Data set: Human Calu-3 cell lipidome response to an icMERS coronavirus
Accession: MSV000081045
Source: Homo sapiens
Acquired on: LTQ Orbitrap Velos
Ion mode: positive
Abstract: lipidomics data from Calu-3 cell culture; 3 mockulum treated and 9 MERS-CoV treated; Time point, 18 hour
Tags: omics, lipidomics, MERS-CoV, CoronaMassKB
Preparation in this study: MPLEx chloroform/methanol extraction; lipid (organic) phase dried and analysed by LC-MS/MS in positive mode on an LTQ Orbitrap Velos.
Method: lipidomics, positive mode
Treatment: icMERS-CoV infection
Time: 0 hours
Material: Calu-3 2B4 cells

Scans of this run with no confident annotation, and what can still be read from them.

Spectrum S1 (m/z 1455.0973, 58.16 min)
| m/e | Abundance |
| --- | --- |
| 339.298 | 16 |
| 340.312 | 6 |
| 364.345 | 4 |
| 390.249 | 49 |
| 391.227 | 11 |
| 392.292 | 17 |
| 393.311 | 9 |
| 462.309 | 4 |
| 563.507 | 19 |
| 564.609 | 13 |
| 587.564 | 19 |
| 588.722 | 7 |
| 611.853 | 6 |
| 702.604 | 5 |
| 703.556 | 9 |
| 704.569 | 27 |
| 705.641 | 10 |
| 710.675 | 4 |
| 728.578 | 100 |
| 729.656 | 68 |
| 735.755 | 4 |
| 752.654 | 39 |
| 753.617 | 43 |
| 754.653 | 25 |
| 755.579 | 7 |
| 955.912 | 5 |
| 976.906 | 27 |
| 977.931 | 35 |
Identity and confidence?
Ion formula probably C79H158NO17P2+. Much of the strong signal is not assigned to this ion.

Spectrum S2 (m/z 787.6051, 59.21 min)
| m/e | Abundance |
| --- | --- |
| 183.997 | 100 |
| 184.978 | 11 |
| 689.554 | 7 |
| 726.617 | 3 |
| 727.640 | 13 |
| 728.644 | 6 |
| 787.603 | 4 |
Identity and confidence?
Ion formula probably C44H85NO8P+. What was isolated is the M+1 isotope of that ion.

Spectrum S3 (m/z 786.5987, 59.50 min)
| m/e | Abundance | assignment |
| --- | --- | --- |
| 184.001 | 100 | C3H7NO6P+ |
| 185.006 | 2 |  |
| 602.684 | 3 |  |
| 631.772 | 5 |  |
| 644.661 | 2 |  |
| 645.657 | 7 |  |
| 662.605 | 2 |  |
| 725.783 | 4 |  |
| 726.611 | 27 |  |
| 727.610 | 10 |  |
Identity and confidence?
Ion formula probably C44H85NO8P+. A better scan would help confirm this. Estimated probability 0.70.

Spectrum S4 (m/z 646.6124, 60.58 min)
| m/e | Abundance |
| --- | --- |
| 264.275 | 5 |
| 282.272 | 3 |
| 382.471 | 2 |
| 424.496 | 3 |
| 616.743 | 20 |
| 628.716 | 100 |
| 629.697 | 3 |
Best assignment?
Likely inorganic or metal-containing ion. Estimated probability 0.65.

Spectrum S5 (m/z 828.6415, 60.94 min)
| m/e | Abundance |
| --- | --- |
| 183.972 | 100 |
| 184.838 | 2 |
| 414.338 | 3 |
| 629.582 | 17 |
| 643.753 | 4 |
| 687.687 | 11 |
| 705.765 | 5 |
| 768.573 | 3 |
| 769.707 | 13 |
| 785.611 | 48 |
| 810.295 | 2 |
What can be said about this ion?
Ion formula probably C47H91NO8P+. A better scan would help confirm this. Much of the strong signal is not assigned to this ion.

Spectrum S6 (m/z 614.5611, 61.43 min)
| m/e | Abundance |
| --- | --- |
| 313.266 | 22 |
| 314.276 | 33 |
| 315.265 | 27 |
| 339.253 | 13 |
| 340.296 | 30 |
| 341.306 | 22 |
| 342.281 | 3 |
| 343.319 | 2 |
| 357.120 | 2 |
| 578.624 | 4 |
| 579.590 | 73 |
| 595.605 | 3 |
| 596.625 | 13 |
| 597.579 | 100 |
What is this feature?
Ion formula probably C37H74NO5+. What was isolated is the M+2 isotope of that ion.

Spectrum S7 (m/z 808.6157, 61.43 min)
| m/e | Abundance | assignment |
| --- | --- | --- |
| 91.054 | 4 | C7H7+ |
| 93.070 | 4 | C7H9+ |
| 95.085 | 6 | C7H11+ |
| 105.070 | 3 |  |
| 107.085 | 3 |  |
| 109.101 | 3 |  |
| 119.085 | 4 | C9H11+ |
| 121.101 | 3 |  |
| 124.999 | 4 | C2H6O4P+ |
| 146.982 | 27 |  |
| 184.073 | 100 | C5H15NO4P+ |
| 185.077 | 4 |  |
| 250.253 | 11 | C17H32N+ |
| 262.253 | 64 | C18H32N+ |
| 264.268 | 11 | C18H34N+ |
| 280.263 | 6 | C18H34NO+ |
| 322.346 | 5 | C22H44N+ |
| 323.350 | 5 |  |
| 387.289 | 12 | C25H39O3+ |
| 388.292 | 24 |  |
| 389.295 | 11 |  |
| 420.322 | 3 |  |
| 421.328 | 5 |  |
| 447.342 | 3 |  |
| 603.524 | 8 |  |
| 625.512 | 12 |  |
| 628.603 | 5 | C42H78NO2+ |
| 749.550 | 5 | C44H78O7P+ (C3H9N lost) |
What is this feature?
Ion formula probably C47H87NO7P+. A better scan would help confirm this. Estimated probability 0.73.

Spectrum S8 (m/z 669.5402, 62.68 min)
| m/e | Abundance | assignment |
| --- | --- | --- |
| 95.085 | 6 | C7H11+ |
| 102.118 | 2 |  |
| 105.107 | 2 |  |
| 109.101 | 5 | C8H13+ |
| 115.845 | 2 |  |
| 221.764 | 2 |  |
| 246.991 | 2 |  |
| 276.995 | 2 |  |
| 283.262 | 7 | C18H35O2+ |
| 310.911 | 2 |  |
| 311.294 | 5 | C20H39O2+ |
| 312.299 | 4 |  |
| 314.785 | 2 |  |
| 329.247 | 3 | C22H33O2+ |
| 341.305 | 20 | C21H41O3+ |
| 363.289 | 26 | C23H39O3+ |
| 385.269 | 11 | C23H38NaO3+ |
| 399.452 | 2 |  |
| 406.212 | 2 |  |
| 422.733 | 2 |  |
| 423.693 | 2 |  |
| 522.022 | 2 |  |
| 635.073 | 2 |  |
| 669.541 | 100 | C41H74NaO5+ (precursor) |
What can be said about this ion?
Ion formula probably C41H74NaO5+. Estimated probability 0.65.

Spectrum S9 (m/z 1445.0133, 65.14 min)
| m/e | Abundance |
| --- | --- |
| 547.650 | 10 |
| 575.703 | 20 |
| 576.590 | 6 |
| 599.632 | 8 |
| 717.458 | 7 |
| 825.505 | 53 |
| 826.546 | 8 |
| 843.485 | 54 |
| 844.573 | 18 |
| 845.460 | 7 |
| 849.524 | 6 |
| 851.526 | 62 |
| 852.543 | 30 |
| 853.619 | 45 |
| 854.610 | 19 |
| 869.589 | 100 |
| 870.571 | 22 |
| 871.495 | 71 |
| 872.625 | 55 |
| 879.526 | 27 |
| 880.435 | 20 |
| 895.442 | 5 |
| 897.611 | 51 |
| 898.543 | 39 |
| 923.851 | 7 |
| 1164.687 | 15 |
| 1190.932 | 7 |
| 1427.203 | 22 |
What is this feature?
Ion formula probably C79H146NO17P2+. What was isolated is the M+2 isotope of that ion.

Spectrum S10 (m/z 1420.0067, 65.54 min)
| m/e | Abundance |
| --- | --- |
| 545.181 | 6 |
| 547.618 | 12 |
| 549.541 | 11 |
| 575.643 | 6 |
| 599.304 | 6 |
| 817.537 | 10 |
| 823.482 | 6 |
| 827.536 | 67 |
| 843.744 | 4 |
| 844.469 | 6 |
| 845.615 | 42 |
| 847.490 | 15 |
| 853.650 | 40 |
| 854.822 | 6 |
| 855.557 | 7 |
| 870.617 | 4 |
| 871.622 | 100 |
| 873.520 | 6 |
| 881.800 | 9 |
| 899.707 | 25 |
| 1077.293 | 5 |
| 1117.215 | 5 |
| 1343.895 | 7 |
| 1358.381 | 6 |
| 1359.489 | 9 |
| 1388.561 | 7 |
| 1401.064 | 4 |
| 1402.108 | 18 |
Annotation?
Ion formula probably C77H146NO17P2+. What was isolated is the M+1 isotope of that ion.

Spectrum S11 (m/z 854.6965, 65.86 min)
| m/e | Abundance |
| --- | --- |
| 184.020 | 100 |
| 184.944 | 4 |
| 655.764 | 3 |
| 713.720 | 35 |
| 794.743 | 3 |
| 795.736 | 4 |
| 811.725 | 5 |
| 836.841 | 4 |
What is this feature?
Ion formula probably C50H97NO7P+. A better scan would help confirm this. Much of the strong signal is not assigned to this ion.

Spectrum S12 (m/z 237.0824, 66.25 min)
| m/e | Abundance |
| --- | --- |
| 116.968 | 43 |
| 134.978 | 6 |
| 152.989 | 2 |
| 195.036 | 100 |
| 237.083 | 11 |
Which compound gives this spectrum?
Reads as calcium adduct ion (CaC8H21O3S+). Estimated probability 0.93.

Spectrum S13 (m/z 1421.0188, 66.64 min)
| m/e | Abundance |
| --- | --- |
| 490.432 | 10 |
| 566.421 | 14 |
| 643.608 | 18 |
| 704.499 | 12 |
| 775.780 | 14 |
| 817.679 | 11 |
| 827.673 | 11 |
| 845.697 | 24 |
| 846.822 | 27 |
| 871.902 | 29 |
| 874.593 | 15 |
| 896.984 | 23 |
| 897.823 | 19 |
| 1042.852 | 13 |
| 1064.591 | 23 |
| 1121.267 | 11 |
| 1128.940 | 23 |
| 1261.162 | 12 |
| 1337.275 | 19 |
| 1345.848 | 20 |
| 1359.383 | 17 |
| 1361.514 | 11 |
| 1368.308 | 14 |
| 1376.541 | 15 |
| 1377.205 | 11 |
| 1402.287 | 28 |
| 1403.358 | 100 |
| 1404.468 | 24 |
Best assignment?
Ion formula probably C77H148NO17P2+. Much of the strong signal is not assigned to this ion.

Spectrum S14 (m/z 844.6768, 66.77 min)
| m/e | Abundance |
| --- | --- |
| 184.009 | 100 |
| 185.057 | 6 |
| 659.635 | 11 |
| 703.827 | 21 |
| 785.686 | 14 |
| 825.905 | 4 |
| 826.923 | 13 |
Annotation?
Ion formula probably C48H95NO8P+.

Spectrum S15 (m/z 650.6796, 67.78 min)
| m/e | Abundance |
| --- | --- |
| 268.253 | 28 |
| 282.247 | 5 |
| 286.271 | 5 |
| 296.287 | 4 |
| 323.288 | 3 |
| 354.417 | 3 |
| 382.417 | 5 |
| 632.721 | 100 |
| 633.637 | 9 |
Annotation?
The ion is C43H88NO2+. A better scan would help confirm this. Much of the strong signal is not assigned to this ion.
